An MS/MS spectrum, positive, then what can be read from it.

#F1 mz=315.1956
strong (>30%): 238.1312 241.0983 297.1854 [C20H25O2+ (loss of H2O)] 315.1960 [precursor]
medium (5-30%): 81.0702 [C6H9+] 93.0700 [C7H9+] 107.0856 [C8H11+] 119.0855 [C9H11+ (loss of C11H16O3)] 145.1015 157.1016 [C12H13+ (loss of C8H14O3)] 237.1277 [C17H17O+ (loss of C3H10O2)] 269.1539 [C18H21O2+ (loss of C2H6O)] 283.1075 297.1490
ID: The ion is C20H27O3+. Confidence 0.98. RT = 9.1 min

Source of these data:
Source given for the study: Ocean Environmental Samples
Mass spectrometer: Q Exactive
Setting: ocean, CCE P2107 cruise
Method: Q Exactive
Title: 220420 CCEP2107JA EnvMetabOrbi
